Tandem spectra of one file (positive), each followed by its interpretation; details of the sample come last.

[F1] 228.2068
'109.1011': 10000 C8H13+, '95.0854': 5156 C7H11+, '72.0807': 4089 C4H10N+, '100.1120': 3870 C6H14N+, '99.0440': 3855, '67.0543': 3704 C5H7+, '183.1490': 3245 C10H19N2O+ (C2H7N lost), '156.1381': 3079 C9H18NO+ (C3H8N2 lost), '173.1168': 2664, '123.0802': 2482 C8H11O+, '151.1116': 2363, '209.1507': 2134, '127.1117': 1979 C8H15O+, '163.9400': 1833, '71.0491': 1812 C4H7O+, '81.0698': 1788 C6H9+, '125.0961': 1787 C8H13O+, '181.9506': 1521, '119.0855': 1427 C9H11+, '121.1011': 1403 C9H13+, '186.9552': 1333, '93.0697': 1246 C7H9+
-> Best ion formula, uncertain: C12H26N3O+. The call may need more than this one scan. (p = 0.71). RT 213 s.

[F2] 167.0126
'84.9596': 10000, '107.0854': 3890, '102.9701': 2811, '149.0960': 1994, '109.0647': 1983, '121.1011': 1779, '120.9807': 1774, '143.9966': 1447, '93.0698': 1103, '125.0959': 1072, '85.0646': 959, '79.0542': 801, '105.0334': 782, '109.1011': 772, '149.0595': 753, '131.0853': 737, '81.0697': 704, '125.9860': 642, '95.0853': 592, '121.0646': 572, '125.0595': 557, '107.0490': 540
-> Reads as inorganic or metal-containing ion. This scan alone may not settle the call. (p = 0.78). RT 214 s.

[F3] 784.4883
'89.0595': 10000 C4H9O2+ (piece *CCOCCO), '133.0857': 6348 C6H13O3+ (piece *CCOCCOCCO), '177.1119': 2129 C8H17O4+ (piece *CCOCCOCCOCCO), '87.0439': 2028 C4H7O2+, '131.0702': 588 C6H11O3+, '221.1381': 363, '175.0961': 356, '107.0701': 325, '130.0861': 288, '90.0628': 263, '134.0889': 260, '73.0647': 250, '767.4636': 247, '117.0907': 242, '283.1745': 173, '784.4953': 158 C34H74NO18+ precursor, '219.1224': 157, '73.0284': 113, '113.0594': 110, '178.1152': 106, '327.2005': 104
-> [M+NH4]+ of C34H70O18, probably HO-PEG17-OH, OCCOCCOCCOCCOCCOCCOCCOCCOCCOCCOCCOCCOCCOCCOCCOCCOCCO. Class: Organooxygen compounds. (p = 0.87). RT 216 s.
Chance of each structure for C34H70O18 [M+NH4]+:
HO-PEG17-OH, OCCOCCOCCOCCOCCOCCOCCOCCOCCOCCOCCOCCOCCOCCOCCOCCOCCO: 0.87
other: 0.13

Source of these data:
Source given for the study: built environment
MS platform: Q Exactive
This injection: material: linoleum surface swab; method: C18 positive ESI Q Exactive Plus; surface location: floor_Office; setting: research building; extract: 50% ethanol
Project: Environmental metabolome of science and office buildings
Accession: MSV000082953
